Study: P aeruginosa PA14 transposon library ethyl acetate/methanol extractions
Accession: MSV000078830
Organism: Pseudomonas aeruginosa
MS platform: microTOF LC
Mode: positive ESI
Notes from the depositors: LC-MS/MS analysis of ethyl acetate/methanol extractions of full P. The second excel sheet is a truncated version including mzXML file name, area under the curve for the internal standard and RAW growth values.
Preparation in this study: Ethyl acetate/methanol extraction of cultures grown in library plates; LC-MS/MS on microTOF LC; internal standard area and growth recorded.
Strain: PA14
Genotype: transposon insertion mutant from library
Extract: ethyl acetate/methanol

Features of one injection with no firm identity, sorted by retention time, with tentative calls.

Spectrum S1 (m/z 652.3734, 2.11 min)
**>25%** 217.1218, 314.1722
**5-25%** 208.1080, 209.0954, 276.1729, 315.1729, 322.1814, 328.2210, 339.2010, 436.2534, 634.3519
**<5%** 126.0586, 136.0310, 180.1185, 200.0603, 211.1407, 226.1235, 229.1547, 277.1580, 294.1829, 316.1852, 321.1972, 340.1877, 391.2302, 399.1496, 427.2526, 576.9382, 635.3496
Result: C30H50N7O9+; most likely C30H49N7O9 as [M+H]+. No structure assigned.
Peaks:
  634.3519 C30H48N7O8+ loss of H2O
  321.1972 C21H25N2O+
  209.0954 C15H13O+
  208.1080 C10H14N3O2+
Possible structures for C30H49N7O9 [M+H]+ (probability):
  CC(C)CC(NC(=O)C1CCCN1C(=O)C(N)CCC(N)=O)C(=O)N1CCCC1C(=O)N1CCCC1C(=O)NC(C(=O)O)C(C)O (in silico), p=13%
  not listed, p=87%

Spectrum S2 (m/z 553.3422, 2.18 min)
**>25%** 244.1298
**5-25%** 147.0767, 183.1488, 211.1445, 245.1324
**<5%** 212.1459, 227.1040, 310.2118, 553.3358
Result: [M+H]+ of C26H44N6O7; a weak lead is CC(C)CC(N)C(=O)N1CCCC1C(=O)NC(C(=O)N1CCCC1C(=O)NC(CCC(N)=O)C(=O)O)C(C)C or something close to it.
Peaks:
  553.3358 C26H45N6O7+ (precursor)
  244.1298 C10H18N3O4+
  211.1445 C11H19N2O2+
  183.1488 C10H19N2O+
  147.0767 C5H11N2O3+
Possible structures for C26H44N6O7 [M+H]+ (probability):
  CC(C)CC(N)C(=O)N1CCCC1C(=O)NC(C(=O)N1CCCC1C(=O)NC(CCC(N)=O)C(=O)O)C(C)C, p=54%
  CCC(C)C(N)C(=O)N1CCCC1C(=O)NC(C(=O)N1CCCC1C(=O)NC(CCC(N)=O)C(=O)O)C(C)C (in silico), p=7%
  not listed, p=39%

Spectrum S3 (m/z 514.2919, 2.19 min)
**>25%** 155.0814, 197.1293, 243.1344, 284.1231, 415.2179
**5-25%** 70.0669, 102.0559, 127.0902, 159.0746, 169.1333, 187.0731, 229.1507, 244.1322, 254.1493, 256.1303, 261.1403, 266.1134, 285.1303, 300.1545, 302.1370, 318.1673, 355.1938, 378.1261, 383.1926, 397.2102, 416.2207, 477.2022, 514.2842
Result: C23H40N5O8+; most likely C23H39N5O8 as [M+H]+. No structure assigned. A better scan would help confirm this.
Peaks:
  514.2842 C23H40N5O8+ (precursor)
  415.2179 C18H31N4O7+ loss of C5H9NO
  397.2102 C18H29N4O6+ loss of C5H11NO2
  302.1370 C12H20N3O6+
  266.1134 C12H16N3O4+
  261.1403 C18H17N2+
  254.1493 C12H20N3O3+
  244.1322 C15H18NO2+
  243.1344 C11H19N2O4+
  197.1293 C10H17N2O2+
  169.1333 C9H17N2O+
  155.0814 C7H11N2O2+
  102.0559 C4H8NO2+
  70.0669 C4H8N+

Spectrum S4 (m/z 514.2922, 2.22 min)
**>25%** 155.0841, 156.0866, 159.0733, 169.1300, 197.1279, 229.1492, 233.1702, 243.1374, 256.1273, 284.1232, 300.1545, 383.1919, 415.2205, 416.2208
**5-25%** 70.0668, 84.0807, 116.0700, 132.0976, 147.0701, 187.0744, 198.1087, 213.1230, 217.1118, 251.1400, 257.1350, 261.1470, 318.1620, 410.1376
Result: C23H40N5O8+; most likely C23H39N5O8 as [M+H]+. No structure assigned. A better scan would help confirm this.
Peaks:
  416.2208 C22H30N3O5+ loss of CH10N2O3
  415.2205 C18H31N4O7+ loss of C5H9NO
  318.1620 C8H24N5O8+ loss of C15H16
  243.1374 C16H19O2+
  213.1230 C10H17N2O3+
  198.1087 C5H16N3O5+
  197.1279 C10H17N2O2+
  187.0744 C12H11O2+
  155.0841 C12H11+
  116.0700 C5H10NO2+
  84.0807 C5H10N+
  70.0668 C4H8N+

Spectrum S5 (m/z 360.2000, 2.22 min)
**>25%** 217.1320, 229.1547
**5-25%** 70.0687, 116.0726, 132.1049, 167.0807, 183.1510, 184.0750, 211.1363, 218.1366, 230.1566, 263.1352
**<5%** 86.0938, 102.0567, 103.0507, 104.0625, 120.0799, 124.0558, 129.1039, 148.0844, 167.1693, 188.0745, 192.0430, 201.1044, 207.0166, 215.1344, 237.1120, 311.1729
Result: Ion formula probably C16H30N3O4S+. A better scan would help confirm this.
Peaks:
  237.1120 C13H17O4+ loss of C3H13N3S
  229.1547 C11H21N2O3+ loss of C5H9NOS
  217.1320 C13H17N2O+ loss of C3H13NO3S
  201.1044 C9H17N2OS+ loss of C7H13NO3
  183.1510 C10H19N2O+ loss of C6H11NO3S
  167.0807 C8H11N2O2+ loss of C8H19NO2S
  120.0799 C8H10N+
  103.0507 C3H7N2O2+
Possible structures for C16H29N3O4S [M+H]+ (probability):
  Met-Pro-Ile, CCC(C)C(NC(=O)C1CCCN1C(=O)C(N)CCSC)C(=O)O, p=17%
  CSCCC(N)C(=O)N1CCC(C(=O)NC(C(=O)O)C(C)C)CC1, p=7%
  Met-Pro-Leu, CSCCC(N)C(=O)N1CCCC1C(=O)NC(CC(C)C)C(=O)O, p=5%
  Met-Ile-Pro, CCC(C)C(NC(=O)C(N)CCSC)C(=O)N1CCCC1C(=O)O, p=4%
  not listed, p=67%

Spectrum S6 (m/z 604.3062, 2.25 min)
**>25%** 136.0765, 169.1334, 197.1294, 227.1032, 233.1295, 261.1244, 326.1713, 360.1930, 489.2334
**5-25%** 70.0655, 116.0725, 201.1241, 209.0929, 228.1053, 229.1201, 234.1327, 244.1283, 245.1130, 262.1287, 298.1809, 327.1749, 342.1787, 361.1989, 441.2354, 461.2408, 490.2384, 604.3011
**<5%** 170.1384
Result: [M+H]+ of C29H41N5O9; probably beta-casochemotide-1, CC(C)C(NC(=O)C1CCCN1C(=O)C(N)Cc1ccc(O)cc1)C(=O)NC(CCC(=O)O)C(=O)N1CCCC1C(=O)O or a near isomer.
Peaks:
  604.3011 C29H42N5O9+ (precursor)
  489.2334 C24H33N4O7+ loss of C5H9NO2
  298.1809 C19H24NO2+
  245.1130 C10H17N2O5+
  244.1283 C10H18N3O4+
  233.1295 C13H17N2O2+
  227.1032 C10H15N2O4+
  209.0929 C10H13N2O3+
  201.1241 C9H17N2O3+
  197.1294 C10H17N2O2+
  169.1334 C9H17N2O+
  136.0765 C8H10NO+
  70.0655 C4H8N+
Possible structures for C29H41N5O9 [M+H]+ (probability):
  beta-casochemotide-1, CC(C)C(NC(=O)C1CCCN1C(=O)C(N)Cc1ccc(O)cc1)C(=O)NC(CCC(=O)O)C(=O)N1CCCC1C(=O)O, p=74%
  not listed, p=26%

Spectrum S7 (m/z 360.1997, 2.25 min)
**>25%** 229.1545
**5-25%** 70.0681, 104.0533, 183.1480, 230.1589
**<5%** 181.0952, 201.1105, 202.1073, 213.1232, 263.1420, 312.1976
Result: Ion formula probably C16H30N3O4S+. A better scan would help confirm this.
Peaks:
  229.1545 C11H21N2O3+ loss of C5H9NOS
  183.1480 C10H19N2O+ loss of C6H11NO3S
  104.0533 C4H10NS+
Possible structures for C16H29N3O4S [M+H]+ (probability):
  Met-Pro-Ile, CCC(C)C(NC(=O)C1CCCN1C(=O)C(N)CCSC)C(=O)O, p=21%
  Met-Pro-Leu, CSCCC(N)C(=O)N1CCCC1C(=O)NC(CC(C)C)C(=O)O, p=5%
  CSCCC(N)C(=O)N1CCC(C(=O)NC(C(=O)O)C(C)C)CC1, p=3%
  not listed, p=71%

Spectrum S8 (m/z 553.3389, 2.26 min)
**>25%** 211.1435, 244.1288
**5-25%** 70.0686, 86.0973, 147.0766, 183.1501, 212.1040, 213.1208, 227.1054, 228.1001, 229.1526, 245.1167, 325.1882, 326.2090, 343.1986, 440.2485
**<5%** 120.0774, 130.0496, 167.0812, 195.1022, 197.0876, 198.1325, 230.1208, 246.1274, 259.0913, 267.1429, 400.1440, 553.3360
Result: C26H45N6O7+; most likely C26H44N6O7 as [M+H]+. No structure assigned.
Peaks:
  553.3360 C26H45N6O7+ (precursor)
  440.2485 C20H34N5O6+ loss of C6H11NO
  325.1882 C15H25N4O4+
  244.1288 C10H18N3O4+
  229.1526 C11H21N2O3+
  212.1040 C9H14N3O3+
  211.1435 C11H19N2O2+
  183.1501 C10H19N2O+
  147.0766 C5H11N2O3+
  130.0496 C5H8NO3+
  120.0774 C3H10N3O2+
  86.0973 C5H12N+
Possible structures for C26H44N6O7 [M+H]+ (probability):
  CC(C)CC(N)C(=O)N1CCCC1C(=O)NC(C(=O)N1CCCC1C(=O)NC(CCC(N)=O)C(=O)O)C(C)C, p=49%
  CCC(C)C(N)C(=O)N1CCCC1C(=O)NC(C(=O)N1CCCC1C(=O)NC(CCC(N)=O)C(=O)O)C(C)C (in silico), p=4%
  not listed, p=47%

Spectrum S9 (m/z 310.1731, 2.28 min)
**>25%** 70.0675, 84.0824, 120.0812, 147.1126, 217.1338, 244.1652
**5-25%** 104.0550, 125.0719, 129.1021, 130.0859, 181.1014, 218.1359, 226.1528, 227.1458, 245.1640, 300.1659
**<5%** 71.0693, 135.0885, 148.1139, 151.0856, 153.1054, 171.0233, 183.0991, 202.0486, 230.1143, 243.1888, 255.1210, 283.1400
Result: Ion formula probably C19H21FN3+. A better scan would help confirm this. Much of the strong signal is not assigned to this ion.

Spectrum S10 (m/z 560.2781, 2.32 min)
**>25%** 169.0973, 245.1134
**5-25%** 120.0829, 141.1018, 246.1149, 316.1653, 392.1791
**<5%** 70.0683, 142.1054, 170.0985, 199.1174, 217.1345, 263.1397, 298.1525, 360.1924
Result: [M+H]+ of C27H37N5O8; probably CC(N)C(=O)N1CCCC1C(=O)NC(Cc1ccccc1)C(=O)N1CCCC1C(=O)NC(CCC(=O)O)C(=O)O or a near isomer.
Peaks:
  316.1653 C17H22N3O3+
  245.1134 C10H17N2O5+
  217.1345 C13H17N2O+
  169.0973 C8H13N2O2+
  141.1018 C7H13N2O+
Possible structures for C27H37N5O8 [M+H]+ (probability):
  CC(N)C(=O)N1CCCC1C(=O)NC(Cc1ccccc1)C(=O)N1CCCC1C(=O)NC(CCC(=O)O)C(=O)O, p=77%
  not listed, p=23%

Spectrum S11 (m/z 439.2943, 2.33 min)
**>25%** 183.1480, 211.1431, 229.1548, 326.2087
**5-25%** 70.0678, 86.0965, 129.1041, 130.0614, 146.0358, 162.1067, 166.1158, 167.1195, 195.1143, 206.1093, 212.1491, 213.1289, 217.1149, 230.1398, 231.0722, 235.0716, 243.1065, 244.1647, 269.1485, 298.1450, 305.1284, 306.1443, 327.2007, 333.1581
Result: Ion formula probably C22H39N4O5+.
Peaks:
  327.2007 C15H27N4O4+ loss of C7H12O
  269.1485 C13H21N2O4+ loss of C9H18N2O
  244.1647 C11H22N3O3+ loss of C11H17NO2
  243.1065 C9H15N4O4+ loss of C13H24O
  235.0716 C11H11N2O4+
  231.0722 C7H11N4O5+
  230.1398 C11H20NO4+
  229.1548 C11H21N2O3+
  213.1289 C15H17O+
  211.1431 C11H19N2O2+
  195.1143 C10H15N2O2+
  183.1480 C10H19N2O+
  146.0358 C7H4N3O+
  130.0614 C4H8N3O2+
  129.1041 C6H13N2O+
  86.0965 C5H12N+
Possible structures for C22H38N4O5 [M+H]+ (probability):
  CC(C)CC(N)C(=O)N1CCCC1C(=O)N1CCCC1C(=O)NC(CC(C)C)C(=O)O, p=6%
  CCC(C)C(N)C(=O)N1CCCC1C(=O)N1CCCC1C(=O)NC(C(=O)O)C(C)CC (in silico), p=5%
  CCC(C)C(NC(=O)C1CCCN1C(=O)C1CCCN1C(=O)C(N)CC(C)C)C(=O)O (in silico), p=3%
  not listed, p=86%

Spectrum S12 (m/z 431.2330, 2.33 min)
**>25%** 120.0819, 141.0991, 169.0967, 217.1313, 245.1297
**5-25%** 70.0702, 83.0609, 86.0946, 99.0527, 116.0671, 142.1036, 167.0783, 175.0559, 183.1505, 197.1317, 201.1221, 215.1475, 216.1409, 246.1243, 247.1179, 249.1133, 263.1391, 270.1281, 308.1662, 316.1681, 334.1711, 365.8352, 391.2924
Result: C22H31N4O5+; most likely C22H30N4O5 as [M+H]+. No structure assigned. Class: Polypeptides. A better scan would help confirm this.
Peaks:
  308.1662 C20H22NO2+ loss of C2H9N3O3
  270.1281 C20H16N+ loss of C2H15N3O5
  263.1391 C14H19N2O3+ loss of C8H12N2O2
  249.1133 C14H17O4+ loss of C8H14N4O
  247.1179 C12H15N4O2+ loss of C10H16O3
  246.1243 C13H16N3O2+ loss of C9H15NO3
  201.1221 C9H17N2O3+
  197.1317 C15H17+
  183.1505 C10H19N2O+
  169.0967 C8H13N2O2+
  120.0819 C8H10N+
  86.0946 C5H12N+
  83.0609 C4H7N2+
Possible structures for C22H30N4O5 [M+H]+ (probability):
  CC(N)C(=O)N1CCCC1C(=O)NC(Cc1ccccc1)C(=O)N1CCCC1C(=O)O (in silico), p=17%
  not listed, p=83%

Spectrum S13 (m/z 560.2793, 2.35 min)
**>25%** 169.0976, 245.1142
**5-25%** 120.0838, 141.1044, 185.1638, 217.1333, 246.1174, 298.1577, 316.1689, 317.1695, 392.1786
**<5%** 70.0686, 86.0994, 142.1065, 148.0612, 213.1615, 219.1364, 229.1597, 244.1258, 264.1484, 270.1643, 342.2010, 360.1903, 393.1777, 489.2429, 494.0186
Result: [M+H]+ of C27H37N5O8; probably CC(N)C(=O)N1CCCC1C(=O)NC(Cc1ccccc1)C(=O)N1CCCC1C(=O)NC(CCC(=O)O)C(=O)O or a near isomer. Class: Polypeptides.
Peaks:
  245.1142 C10H17N2O5+
  217.1333 C13H17N2O+
  185.1638 C10H21N2O+
  169.0976 C8H13N2O2+
Possible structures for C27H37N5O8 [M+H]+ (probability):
  CC(N)C(=O)N1CCCC1C(=O)NC(Cc1ccccc1)C(=O)N1CCCC1C(=O)NC(CCC(=O)O)C(=O)O, p=75%
  not listed, p=25%

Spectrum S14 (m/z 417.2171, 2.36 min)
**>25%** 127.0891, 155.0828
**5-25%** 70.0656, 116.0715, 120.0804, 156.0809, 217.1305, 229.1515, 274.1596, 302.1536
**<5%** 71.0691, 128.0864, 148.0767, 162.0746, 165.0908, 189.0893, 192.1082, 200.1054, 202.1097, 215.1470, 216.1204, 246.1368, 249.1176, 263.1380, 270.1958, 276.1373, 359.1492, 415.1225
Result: Ion formula probably C21H29N4O5+.
Peaks:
  274.1596 C20H20N+ loss of CH9N3O5
  217.1305 C8H17N4O3+
  156.0809 C11H10N+
  155.0828 C7H11N2O2+
  148.0767 C9H10NO+
  120.0804 C8H10N+
  116.0715 C5H10NO2+
  70.0656 C4H8N+
Possible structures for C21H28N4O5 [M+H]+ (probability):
  NC(Cc1ccccc1)C(=O)N1CCCC1C(=O)NCC(=O)N1CCCC1C(=O)O, p=14%
  NCC(=O)N1CCCC1C(=O)NC(Cc1ccccc1)C(=O)N1CCCC1C(=O)O (in silico), p=5%
  not listed, p=81%

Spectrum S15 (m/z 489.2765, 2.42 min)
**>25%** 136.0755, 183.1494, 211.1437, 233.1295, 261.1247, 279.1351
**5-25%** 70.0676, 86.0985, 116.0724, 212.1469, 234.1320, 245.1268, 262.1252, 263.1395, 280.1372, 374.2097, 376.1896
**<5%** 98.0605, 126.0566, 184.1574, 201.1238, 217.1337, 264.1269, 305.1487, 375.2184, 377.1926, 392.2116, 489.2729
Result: Ion formula probably C25H37N4O6+. A better scan would help confirm this.
Peaks:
  489.2729 C25H37N4O6+ (precursor)
  374.2097 C20H28N3O4+ loss of C5H9NO2
  263.1395 C14H19N2O3+
  233.1295 C13H17N2O2+
  217.1337 C13H17N2O+
  211.1437 C11H19N2O2+
  183.1494 C10H19N2O+
  136.0755 C8H10NO+
  116.0724 C5H10NO2+
Possible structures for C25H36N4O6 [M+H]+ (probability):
  CC(C)CC(N)C(=O)N1CCCC1C(=O)NC(Cc1ccc(O)cc1)C(=O)N1CCCC1C(=O)O, p=21%
  CCC(C)C(N)C(=O)N1CCCC1C(=O)NC(Cc1ccc(O)cc1)C(=O)N1CCCC1C(=O)O (in silico), p=3%
  not listed, p=76%

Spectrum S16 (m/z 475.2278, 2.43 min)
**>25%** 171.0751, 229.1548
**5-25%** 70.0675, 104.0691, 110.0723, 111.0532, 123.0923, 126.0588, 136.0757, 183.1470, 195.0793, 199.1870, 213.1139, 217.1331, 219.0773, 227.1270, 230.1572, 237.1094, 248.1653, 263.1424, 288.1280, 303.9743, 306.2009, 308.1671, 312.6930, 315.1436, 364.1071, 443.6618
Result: C20H35N4O7S+; most likely C20H34N4O7S as [M+H]+. No structure assigned. A better scan would help confirm this.
Peaks:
  288.1280 C13H22NO4S+ loss of C7H13N3O3
  229.1548 C11H21N2O3+
  217.1331 C13H17N2O+
  183.1470 C10H19N2O+
  171.0751 C7H11N2O3+
  136.0757 C8H10NO+
  123.0923 C7H11N2+
  110.0723 C5H8N3+

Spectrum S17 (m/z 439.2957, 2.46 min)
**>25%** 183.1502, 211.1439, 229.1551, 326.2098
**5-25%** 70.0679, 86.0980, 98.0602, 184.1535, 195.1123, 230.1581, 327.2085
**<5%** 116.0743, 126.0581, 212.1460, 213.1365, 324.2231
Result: Ion formula probably C22H39N4O5+. A better scan would help confirm this.
Peaks:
  327.2085 C20H27N2O2+ loss of C2H12N2O3
  229.1551 C11H21N2O3+
  211.1439 C11H19N2O2+
  195.1123 C10H15N2O2+
  183.1502 C10H19N2O+
  98.0602 C5H8NO+
  86.0980 C5H12N+

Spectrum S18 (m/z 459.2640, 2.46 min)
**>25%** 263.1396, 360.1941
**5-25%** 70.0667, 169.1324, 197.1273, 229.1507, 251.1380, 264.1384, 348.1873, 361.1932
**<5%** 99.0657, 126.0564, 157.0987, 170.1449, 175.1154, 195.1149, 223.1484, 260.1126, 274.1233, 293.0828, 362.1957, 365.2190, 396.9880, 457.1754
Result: Ion formula probably C24H35N4O5+. A better scan would help confirm this.
Peaks:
  361.1932 C23H25N2O2+ loss of CH10N2O3
  264.1384 C18H18NO+ loss of C6H17N3O4
  263.1396 C14H19N2O3+ loss of C10H16N2O2
  251.1380 C13H19N2O3+
  197.1273 C10H17N2O2+
  169.1324 C9H17N2O+
  126.0564 C6H8NO2+
  70.0667 C4H8N+
Possible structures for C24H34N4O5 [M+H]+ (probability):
  CC(C)C(N)C(=O)N1CCCC1C(=O)N1CCCC1C(=O)NC(Cc1ccccc1)C(=O)O (in silico), p=8%
  CC(C)C(NC(=O)C1CCCN1)C(=O)N1CCCC1C(=O)NC(Cc1ccccc1)C(=O)O (in silico), p=3%
  CC(C)C(N)C(=O)N1CCCC1C(=O)NC(Cc1ccccc1)C(=O)N1CCCC1C(=O)O (in silico), p=3%
  not listed, p=86%

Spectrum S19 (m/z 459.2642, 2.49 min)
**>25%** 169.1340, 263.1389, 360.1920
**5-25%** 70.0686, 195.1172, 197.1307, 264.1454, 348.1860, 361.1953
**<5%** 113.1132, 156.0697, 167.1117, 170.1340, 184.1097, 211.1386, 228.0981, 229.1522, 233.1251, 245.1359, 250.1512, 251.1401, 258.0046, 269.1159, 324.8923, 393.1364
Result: Ion formula probably C24H35N4O5+. A better scan would help confirm this.
Peaks:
  360.1920 C19H26N3O4+ loss of C5H9NO
  263.1389 C14H19N2O3+ loss of C10H16N2O2
  195.1172 C15H15+
  169.1340 C9H17N2O+
Possible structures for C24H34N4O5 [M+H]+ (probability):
  CC(C)C(N)C(=O)N1CCCC1C(=O)N1CCCC1C(=O)NC(Cc1ccccc1)C(=O)O (in silico), p=7%
  CC(C)C(NC(=O)C1CCCN1)C(=O)N1CCCC1C(=O)NC(Cc1ccccc1)C(=O)O (in silico), p=4%
  not listed, p=89%
